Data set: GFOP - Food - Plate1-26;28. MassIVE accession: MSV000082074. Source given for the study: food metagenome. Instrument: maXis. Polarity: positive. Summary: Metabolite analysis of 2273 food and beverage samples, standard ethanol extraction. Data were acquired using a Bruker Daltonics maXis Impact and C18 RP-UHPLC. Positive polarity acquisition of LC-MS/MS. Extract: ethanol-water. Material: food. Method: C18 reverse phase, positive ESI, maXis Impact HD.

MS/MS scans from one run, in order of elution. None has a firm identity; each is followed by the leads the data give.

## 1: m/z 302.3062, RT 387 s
large, >30% at m/z 302.3062 [precursor].
medium, 10-30% at m/z 284.2961 [C18H38NO+ loss of H2O].
small, <10% at m/z 88.0772; 106.0889.
Result: Ion formula C18H40NO2+; adduct and structure open. This scan alone may not settle the call.
Chance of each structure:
  stearic acid, CCCCCCCCCCCCCCCCCC(=O)O as [M+NH4]+, p=0.29
  2,2'-(Tetradecylimino)diethanol, CCCCCCCCCCCCCCN(CCO)CCO as [M+H]+, p=0.05
  not listed, p=0.66

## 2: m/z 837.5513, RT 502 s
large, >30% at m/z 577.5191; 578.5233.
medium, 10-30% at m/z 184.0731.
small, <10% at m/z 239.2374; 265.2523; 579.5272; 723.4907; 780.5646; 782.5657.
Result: Ion formula C43H82O13P+; adduct and structure open.

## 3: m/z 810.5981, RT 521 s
large, >30% at m/z 184.0737 [C5H15NO4P+].
medium, 10-30% at m/z 146.9819; 808.5806.
small, <10% at m/z 185.0762; 625.5165; 748.4957; 749.5059; 807.5692; 810.5975 [precursor].
Result: Likely formula C46H84NO8P ([M+H]+, ion C46H85NO8P+). Class: Glycerophospholipids. This scan alone may not settle the call.

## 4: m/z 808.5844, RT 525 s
large, >30% at m/z 184.0732.
medium, 10-30% at m/z 146.9819 [C2H5NaO4P+]; 806.5694; 808.5822 [precursor].
small, <10% at m/z 185.0749; 601.5200; 623.5004; 624.5024; 625.5161; 747.4946; 748.4965; 749.5077.
Result: Tentative composition C44H84NNaO8P+. Class: Glycerophospholipids. Another ion of the same compound would help confirm this.

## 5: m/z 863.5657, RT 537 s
large, >30% at m/z 603.5353 [C39H71O4+]; 604.5393.
medium, 10-30% at m/z 283.0195; 605.5430.
small, <10% at m/z 265.2529 [C18H33O+]; 339.2888; 806.5720.
Result: Likely the lipid PI 36:2 (C45H83O13P, [M+H]+). Another ion of the same compound would help confirm this.

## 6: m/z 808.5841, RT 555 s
large, >30% at m/z 184.0735.
medium, 10-30% at m/z 146.9821 [C2H5NaO4P+]; 625.5177; 749.5122 [C41H75NaO8P+ loss of C3H9N]; 808.5810 [precursor].
small, <10% at m/z 185.0783; 603.5363 [C39H71O4+]; 623.5040; 626.5254 [C35H74NNaO4P+ loss of C9H10O4]; 747.4934; 750.5156; 806.5671.
Result: Tentative composition C44H84NNaO8P+. Class: Glycerophospholipids. Another ion of the same compound would help confirm this.

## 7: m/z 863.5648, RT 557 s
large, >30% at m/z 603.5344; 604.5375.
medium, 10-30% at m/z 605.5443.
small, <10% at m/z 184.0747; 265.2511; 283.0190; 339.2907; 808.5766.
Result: Tentative composition C45H84O13P+.

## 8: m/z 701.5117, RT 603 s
large, >30% at m/z 603.5364 [C39H71O4+ loss of H3PO4]; 604.5433 [C39H72O4+•].
medium, 10-30% at m/z 184.0702; 265.2534 [C18H33O+]; 339.2908 [C21H39O3+]; 340.2924; 605.5478.
small, <10% at m/z 95.0870; 107.0881; 135.1186; 149.1350; 155.0076; 223.0612 [C11H11O5+]; 247.2433 [C18H31+]; 299.0604; 355.0688; 356.0656; 359.0235; 371.0981; 601.5151; 602.5315; 698.4387; 698.9451.
Result: Likely formula C39H73O8P ([M+H]+, ion C39H74O8P+). Class: Glycerophospholipids.

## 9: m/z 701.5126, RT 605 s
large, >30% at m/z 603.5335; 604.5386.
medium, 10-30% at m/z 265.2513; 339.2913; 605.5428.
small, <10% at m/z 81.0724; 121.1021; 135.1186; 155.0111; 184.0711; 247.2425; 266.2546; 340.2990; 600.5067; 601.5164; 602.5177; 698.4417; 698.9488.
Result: Tentative composition C39H74O8P+. This scan alone may not settle the call.

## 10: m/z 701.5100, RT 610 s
large, >30% at m/z 603.5355 [C39H71O4+ loss of H3PO4]; 604.5397.
medium, 10-30% at m/z 155.0117 [C3H8O5P+]; 184.0720; 265.2552; 339.2917; 601.5199 [C39H69O4+ loss of H5O4P]; 605.5417.
small, <10% at m/z 83.0879; 95.0874; 109.1010 [C8H13+]; 121.1036; 149.1291; 247.2433 [C18H31+]; 266.2595; 340.2943; 578.5199; 600.5049; 606.5490.
Result: [M+H]+ of C39H73O8P; a weak lead is 1-palmitoyl-2-linoleoyl-glycero-3-phosphoethanol, CCCCCC=CCC=CCCCCCCCC(=O)OC(COC(=O)CCCCCCCCCCCCCCC)COP(=O)(O)OCC or something close to it. Class: Glycerophospholipids. This scan alone may not settle the call.
Chance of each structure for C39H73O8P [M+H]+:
  1-palmitoyl-2-linoleoyl-glycero-3-phosphoethanol, CCCCCC=CCC=CCCCCCCCC(=O)OC(COC(=O)CCCCCCCCCCCCCCC)COP(=O)(O)OCC, p=0.59
  CCCCCC=CCC=CCCCCCCCC(=O)OCC(COP(=O)(O)OCC)OC(=O)CCCCCCCCCCCCCCC, p=0.13
  CCCCCC=CCC=CCCCCCCCCCC(=O)OC(COC(=O)CCCCCCCCCCCCC)COP(=O)(O)OCC, p=0.04
  CCCCCCCC=CCCCCCCCC(=O)OCC(COP(=O)(O)OCC)OC(=O)CCCCCCCC=CCCCCCCC, p=0.03
  not listed, p=0.21

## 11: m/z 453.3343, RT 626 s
large, >30% at m/z 187.0365 [C9H8NaO3+].
medium, 10-30% at m/z 453.3343 [precursor].
small, <10% at m/z 188.0407.
Result: Tentative composition C28H46NaO3+.
Chance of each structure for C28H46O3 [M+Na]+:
  Cc1c(O)cc2c(c1C=O)OC(C)(CCCC(C)CCCC(C)CCCC(C)C)CC2, p=0.11
  Cc1cc(O)c(C=O)c2c1OC(C)(CCCC(C)CCCC(C)CCCC(C)C)CC2, p=0.10
  CC(=O)c1c(O)ccc2c1OC(C)(CCCC(C)CCCC(C)CCCC(C)C)CC2, p=0.06
  CC(=O)c1cc2c(cc1O)OC(C)(CCCC(C)CCCC(C)CCCC(C)C)CC2, p=0.04
  not listed, p=0.69

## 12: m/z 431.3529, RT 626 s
large, >30% at m/z 151.0758 [C9H11O2+]; 167.0706 [C9H11O3+].
medium, 10-30% at m/z 137.0591; 165.0536; 165.0949; 168.0736; 193.0881; 203.1087; 207.1008; 221.1192; 431.3590.
small, <10% at m/z 147.0809 [C10H11O+]; 149.0558; 166.0584; 177.0929; 179.0711 [C10H11O3+]; 179.1042; 181.0818; 189.0971; 191.1084; 235.1334 [C14H19O3+ loss of C14H28]; 291.1976; 429.3202.
Result: Tentative composition C28H47O3+. This scan alone may not settle the call.

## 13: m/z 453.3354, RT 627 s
large, >30% at m/z 187.0367 [C9H8NaO3+].
medium, 10-30% at m/z 188.0406; 453.3320 [precursor].
small, <10% at m/z 205.0474.
Result: Tentative composition C28H46NaO3+.
Chance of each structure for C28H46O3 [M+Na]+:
  Cc1c(O)cc2c(c1C=O)OC(C)(CCCC(C)CCCC(C)CCCC(C)C)CC2, p=0.11
  Cc1cc(O)c(C=O)c2c1OC(C)(CCCC(C)CCCC(C)CCCC(C)C)CC2, p=0.10
  CC(=O)c1c(O)ccc2c1OC(C)(CCCC(C)CCCC(C)CCCC(C)C)CC2, p=0.06
  CC(=O)c1cc2c(cc1O)OC(C)(CCCC(C)CCCC(C)CCCC(C)C)CC2, p=0.04
  not listed, p=0.69

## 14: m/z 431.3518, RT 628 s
large, >30% at m/z 151.0757 [C9H11O2+]; 165.0540; 167.0704 [C9H11O3+].
medium, 10-30% at m/z 137.0599 [C8H9O2+]; 165.0919 [C10H13O2+]; 168.0739; 189.0907 [C12H13O2+]; 193.0849; 203.1093; 207.1030 [C12H15O3+]; 431.3535 [precursor].
small, <10% at m/z 109.1005; 147.0804 [C10H11O+]; 149.0618; 152.0795; 161.0608 [C10H9O2+]; 175.0769 [C11H11O2+]; 177.0896; 179.0717 [C10H11O3+]; 179.1071 [C11H15O2+]; 188.0859; 217.1203; 221.1161; 235.1326.
Result: Likely formula C28H46O3 ([M+H]+, ion C28H47O3+).
Chance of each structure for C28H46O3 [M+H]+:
  CC1=C(C)C2=C(CCC(C)(CCCC(C)CCCC(C)CCCC(C)C)O2)C(=O)C1=O, p=0.11
  CC(=CCC1=C(O)C(C)=C(C)C(=O)C1=O)CCCC(C)CCCC(C)CCCC(C)C, p=0.06
  Cc1c(O)cc2c(c1C)OC(C)(CCCC(C)CCCC(C)CCCC(C)C)CC2=O, p=0.05
  Cc1c(O)cc2c(c1C=O)OC(C)(CCCC(C)CCCC(C)CCCC(C)C)CC2, p=0.03
  not listed, p=0.75

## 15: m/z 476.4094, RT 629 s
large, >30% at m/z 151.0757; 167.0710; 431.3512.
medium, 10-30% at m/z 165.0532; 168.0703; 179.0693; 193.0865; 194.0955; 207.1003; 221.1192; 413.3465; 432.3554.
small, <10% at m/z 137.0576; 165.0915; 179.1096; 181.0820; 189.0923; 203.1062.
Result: By mass alone: 167.0710 C9H11O3+, 165.0915 C10H13O2+. Formula: undetermined. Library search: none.

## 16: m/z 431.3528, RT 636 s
large, >30% at m/z 151.0759 [C9H11O2+]; 167.0703 [C9H11O3+].
medium, 10-30% at m/z 137.0600 [C8H9O2+]; 165.0557 [C9H9O3+]; 165.0909 [C10H13O2+]; 179.0703 [C10H11O3+]; 193.0868 [C11H13O3+]; 203.1072 [C13H15O2+]; 207.1017 [C12H15O3+]; 431.3509 [precursor].
small, <10% at m/z 152.0779; 168.0738; 175.0756 [C11H11O2+]; 177.0923 [C11H13O2+]; 179.1069 [C11H15O2+]; 181.0867 [C10H13O3+]; 189.0913 [C12H13O2+]; 217.1220; 221.1156; 235.1304.
Result: Likely formula C28H46O3 ([M+H]+, ion C28H47O3+).
Chance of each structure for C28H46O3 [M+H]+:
  CC1=C(C)C2=C(CCC(C)(CCCC(C)CCCC(C)CCCC(C)C)O2)C(=O)C1=O, p=0.11
  CC(=CCC1=C(O)C(C)=C(C)C(=O)C1=O)CCCC(C)CCCC(C)CCCC(C)C, p=0.06
  Cc1c(O)cc2c(c1C)OC(C)(CCCC(C)CCCC(C)CCCC(C)C)CC2=O, p=0.05
  Cc1c(O)cc2c(c1C=O)OC(C)(CCCC(C)CCCC(C)CCCC(C)C)CC2, p=0.03
  not listed, p=0.75

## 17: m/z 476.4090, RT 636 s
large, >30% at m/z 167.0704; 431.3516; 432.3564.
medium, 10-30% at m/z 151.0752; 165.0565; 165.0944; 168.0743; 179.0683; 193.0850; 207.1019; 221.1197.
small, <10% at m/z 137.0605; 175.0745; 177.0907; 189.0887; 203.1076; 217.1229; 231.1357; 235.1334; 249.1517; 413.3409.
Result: Mass differences fit C2H7N to 431.3516. By mass alone: 137.0605 C8H9O2+. Formula: undetermined. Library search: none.

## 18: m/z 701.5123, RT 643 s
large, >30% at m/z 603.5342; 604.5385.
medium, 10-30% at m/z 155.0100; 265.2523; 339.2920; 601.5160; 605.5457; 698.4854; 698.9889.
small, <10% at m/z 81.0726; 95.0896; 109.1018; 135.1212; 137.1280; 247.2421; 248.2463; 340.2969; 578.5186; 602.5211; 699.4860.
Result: Ion formula C39H74O8P+; adduct and structure open.

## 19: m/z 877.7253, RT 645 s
large, >30% at m/z 877.7280 [precursor].
medium, 10-30% at m/z 595.4703 [C37H64NaO4+]; 596.4806; 597.4815; 599.5032 [C37H68NaO4+].
small, <10% at m/z 93.0706 [C7H9+]; 95.0867 [C7H11+]; 123.1181 [C9H15+]; 135.1174 [C10H15+]; 163.1470; 184.0705; 259.2047 [C16H28NaO+]; 261.2173; 265.2527 [C18H33O+]; 283.0174; 303.2310 [C18H32NaO2+]; 305.9829; 339.2873 [C19H40NaO3+]; 383.3293 [C25H44NaO+]; 521.4343 [C34H58NaO2+]; 575.5045; 598.4924; 808.5813; 873.7107; 874.6906; 875.7030.
Result: Tentative composition C55H98NaO6+.
